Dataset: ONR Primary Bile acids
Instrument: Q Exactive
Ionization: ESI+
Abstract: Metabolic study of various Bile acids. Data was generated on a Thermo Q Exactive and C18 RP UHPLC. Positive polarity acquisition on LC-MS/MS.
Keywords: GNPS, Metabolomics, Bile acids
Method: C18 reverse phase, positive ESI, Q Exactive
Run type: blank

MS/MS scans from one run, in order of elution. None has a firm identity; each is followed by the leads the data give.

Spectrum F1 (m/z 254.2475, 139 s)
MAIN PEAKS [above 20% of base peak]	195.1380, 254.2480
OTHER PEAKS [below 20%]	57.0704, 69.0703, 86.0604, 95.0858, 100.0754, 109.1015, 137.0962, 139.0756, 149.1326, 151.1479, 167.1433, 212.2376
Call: Best ion formula, uncertain: C16H32NO+. A better scan would help confirm this. Much of the strong signal is not assigned to this ion.

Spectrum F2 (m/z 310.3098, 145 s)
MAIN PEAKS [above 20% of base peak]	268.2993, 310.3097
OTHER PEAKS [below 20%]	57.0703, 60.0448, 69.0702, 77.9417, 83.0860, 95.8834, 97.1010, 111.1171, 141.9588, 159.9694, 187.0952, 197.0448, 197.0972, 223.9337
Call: Mass differences fit C2H2O to 268.2993.

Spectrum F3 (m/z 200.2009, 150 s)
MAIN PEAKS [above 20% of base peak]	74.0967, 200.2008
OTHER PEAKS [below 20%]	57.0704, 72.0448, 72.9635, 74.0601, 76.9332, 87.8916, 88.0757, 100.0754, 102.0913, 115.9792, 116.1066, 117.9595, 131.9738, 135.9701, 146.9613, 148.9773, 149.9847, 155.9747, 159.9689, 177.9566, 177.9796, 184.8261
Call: Best ion formula, uncertain: C12H26NO+. The call may need more than this one scan.
Possible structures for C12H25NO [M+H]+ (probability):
0.17 N,N-diethyloctanamide, CCCCCCCC(=O)N(CC)CC
0.03 Dodecanamide, CCCCCCCCCCCC(N)=O
0.80 something else

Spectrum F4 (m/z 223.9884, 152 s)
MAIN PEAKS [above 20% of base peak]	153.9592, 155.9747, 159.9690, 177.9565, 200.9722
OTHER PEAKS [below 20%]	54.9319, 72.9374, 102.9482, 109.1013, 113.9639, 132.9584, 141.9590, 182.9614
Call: Reads as inorganic or metal-containing ion.

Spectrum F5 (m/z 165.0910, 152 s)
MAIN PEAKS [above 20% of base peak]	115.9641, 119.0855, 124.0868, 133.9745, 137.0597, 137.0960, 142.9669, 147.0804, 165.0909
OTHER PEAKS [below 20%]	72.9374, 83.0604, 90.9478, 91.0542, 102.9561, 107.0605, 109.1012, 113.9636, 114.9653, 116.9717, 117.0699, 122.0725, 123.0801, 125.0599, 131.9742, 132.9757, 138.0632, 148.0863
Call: Mass differences fit H2O to 147.0804, CO to 137.0960, C2H4 to 137.0597, CH2O2 to 119.0855. C10H13O2+; most likely C10H12O2 as [M+H]+. No structure assigned.
Possible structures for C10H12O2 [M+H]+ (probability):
0.13 Thymoquinone, CC1=CC(=O)C(C(C)C)=CC1=O
0.09 3-methyl-6-propan-2-ylcyclohexa-3,5-diene-1,2-dione, CC1=CC=C(C(C)C)C(=O)C1=O
0.07 2-methyl-6-propan-2-ylcyclohexa-2,5-diene-1,4-dione, CC1=CC(=O)C=C(C(C)C)C1=O
0.05 2-ethylidene-4-propan-2-ylcyclopent-4-ene-1,3-dione, CC=C1C(=O)C=C(C(C)C)C1=O
0.04 2,6-dimethyl-2,3-dihydro-1-benzofuran-4-ol, Cc1cc(O)c2c(c1)OC(C)C2
0.62 something else

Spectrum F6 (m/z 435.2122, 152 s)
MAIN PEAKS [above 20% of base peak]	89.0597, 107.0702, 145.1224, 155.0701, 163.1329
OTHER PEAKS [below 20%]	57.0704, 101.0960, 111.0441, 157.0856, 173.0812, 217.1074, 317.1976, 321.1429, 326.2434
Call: Candidate ion formulas, none certain: C22H31N2O7+ (89% of fragment height); C18H37NaO8P+ (96% of fragment height). Top candidate: [M+H]+ of C22H30N2O7.

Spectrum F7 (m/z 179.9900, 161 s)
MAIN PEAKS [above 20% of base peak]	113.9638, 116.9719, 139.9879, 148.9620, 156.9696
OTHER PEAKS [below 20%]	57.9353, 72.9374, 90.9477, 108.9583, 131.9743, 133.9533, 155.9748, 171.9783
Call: Reads as inorganic or metal-containing ion.

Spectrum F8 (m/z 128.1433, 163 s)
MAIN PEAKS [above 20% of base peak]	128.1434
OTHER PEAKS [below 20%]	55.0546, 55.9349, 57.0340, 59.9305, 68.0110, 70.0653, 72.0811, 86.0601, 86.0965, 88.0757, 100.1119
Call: Mass differences fit C2H4 to 100.1119, C3H6 to 86.0965, C4H8 to 72.0811. Best ion formula, uncertain: C8H18N+. The call may need more than this one scan.

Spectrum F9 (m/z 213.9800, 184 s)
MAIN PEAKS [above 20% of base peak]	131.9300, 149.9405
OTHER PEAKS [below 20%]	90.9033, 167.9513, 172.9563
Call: Reads as inorganic or metal-containing ion.

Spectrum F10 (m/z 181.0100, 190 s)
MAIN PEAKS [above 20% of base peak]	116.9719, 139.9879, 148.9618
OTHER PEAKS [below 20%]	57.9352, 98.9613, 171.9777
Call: Reads as inorganic or metal-containing ion.

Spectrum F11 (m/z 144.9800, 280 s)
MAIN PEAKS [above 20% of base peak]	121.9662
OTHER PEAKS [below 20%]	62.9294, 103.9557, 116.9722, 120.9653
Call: Reads as inorganic or metal-containing ion.

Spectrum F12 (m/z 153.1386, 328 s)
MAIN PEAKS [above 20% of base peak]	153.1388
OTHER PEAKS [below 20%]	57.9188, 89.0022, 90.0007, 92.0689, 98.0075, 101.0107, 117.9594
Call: Best ion formula, uncertain: C9H17N2+. This ion alone may not settle the call.

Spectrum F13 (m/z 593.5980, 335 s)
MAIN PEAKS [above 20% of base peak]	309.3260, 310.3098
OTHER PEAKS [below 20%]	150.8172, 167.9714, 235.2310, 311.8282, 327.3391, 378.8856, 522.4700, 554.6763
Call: Best ion formula, uncertain: C38H77N2O2+. The call may need more than this one scan.
Possible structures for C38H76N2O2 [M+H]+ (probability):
0.41 CCCCCCCCCCCCCCCCCC(=O)NCCNC(=O)CCCCCCCCCCCCCCCCC
0.59 something else

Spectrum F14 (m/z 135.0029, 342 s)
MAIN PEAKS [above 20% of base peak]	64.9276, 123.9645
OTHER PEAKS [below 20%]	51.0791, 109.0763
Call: Reads as inorganic or metal-containing ion.

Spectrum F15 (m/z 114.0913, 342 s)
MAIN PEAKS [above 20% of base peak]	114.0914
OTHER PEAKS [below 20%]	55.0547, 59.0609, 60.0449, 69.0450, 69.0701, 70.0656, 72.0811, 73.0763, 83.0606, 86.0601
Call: Mass differences fit C2H4 to 86.0601, C2H2O to 72.0811, CH3NO to 69.0701. C6H12NO+; most likely C6H11NO as [M+H]+. No structure assigned.
Possible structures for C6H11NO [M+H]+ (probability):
0.32 Caprolactam, OC1=NCCCCC1
0.03 4-iminohexan-2-one, CCC(=N)CC(C)=O
0.65 something else

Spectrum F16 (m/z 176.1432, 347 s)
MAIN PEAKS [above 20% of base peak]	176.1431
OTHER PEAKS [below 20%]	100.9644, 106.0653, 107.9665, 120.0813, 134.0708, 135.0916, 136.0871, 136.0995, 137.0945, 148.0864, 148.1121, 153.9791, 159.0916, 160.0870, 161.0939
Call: Mass differences fit C2H4 to 148.1121, C4H8 to 120.0813. Best ion formula, uncertain: C12H18N+.
